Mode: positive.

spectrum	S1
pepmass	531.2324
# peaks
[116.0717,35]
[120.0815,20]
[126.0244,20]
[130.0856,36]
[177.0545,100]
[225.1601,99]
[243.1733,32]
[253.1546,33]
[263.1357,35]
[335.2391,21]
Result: Small ions: 120.0815 C8H10N+. Retention 3.9 min.

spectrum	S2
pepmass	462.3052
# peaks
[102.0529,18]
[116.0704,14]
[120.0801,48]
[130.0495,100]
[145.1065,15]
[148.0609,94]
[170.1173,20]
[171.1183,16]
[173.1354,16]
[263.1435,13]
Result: Small ions: 130.0495 C5H8NO3+, 120.0801 C8H10N+, 116.0704 C5H10NO2+. Retention 4.5 min.

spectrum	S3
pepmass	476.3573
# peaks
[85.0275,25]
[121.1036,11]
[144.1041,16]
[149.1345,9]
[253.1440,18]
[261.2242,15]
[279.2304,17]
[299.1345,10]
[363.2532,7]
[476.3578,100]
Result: Ion formula probably C25H50NO7+. A better scan would help confirm this. Retention 4.5 min.

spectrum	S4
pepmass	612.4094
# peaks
[137.0593,100] C8H9O2+
[141.0184,9] C6H5O4+
[151.0782,12]
[161.0613,12]
[177.0934,8]
[203.0683,12]
[233.0812,16] C13H13O4+
[277.0721,8]
[383.3306,10] C27H43O+
[417.3345,18] C27H45O3+
Result: Ion formula probably C33H58NO9+. Estimated probability 0.57. Retention 6.3 min.

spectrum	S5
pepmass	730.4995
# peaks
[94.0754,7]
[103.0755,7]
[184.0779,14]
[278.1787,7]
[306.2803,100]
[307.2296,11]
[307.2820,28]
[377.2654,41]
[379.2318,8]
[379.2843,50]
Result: Small ions: 103.0755 C5H11O2+. Retention 8.3 min.

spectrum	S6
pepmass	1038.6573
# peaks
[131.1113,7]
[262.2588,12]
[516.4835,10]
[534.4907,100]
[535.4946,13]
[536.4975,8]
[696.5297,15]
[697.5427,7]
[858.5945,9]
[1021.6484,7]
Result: Ion formula probably C52H96NO19+. A better scan would help confirm this. Some main peaks are unassigned, so the spectrum may be mixed. Retention 9.0 min.

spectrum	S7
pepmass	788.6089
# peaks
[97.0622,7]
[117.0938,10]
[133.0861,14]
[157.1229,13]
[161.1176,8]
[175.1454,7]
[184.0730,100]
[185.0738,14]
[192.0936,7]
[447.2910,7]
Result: Small ions: 161.1176 C8H17O3+, 157.1229 C9H17O2+, 133.0861 C6H13O3+. Retention 9.4 min.

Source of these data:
Sample origin: Mus musculus
Acquired on: maXis
Preparation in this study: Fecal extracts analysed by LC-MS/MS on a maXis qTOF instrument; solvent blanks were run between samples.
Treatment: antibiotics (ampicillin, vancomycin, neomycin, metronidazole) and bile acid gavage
Method: maXis qTOF, LC-MS/MS
Time: week 2, t=0
Material: feces
Data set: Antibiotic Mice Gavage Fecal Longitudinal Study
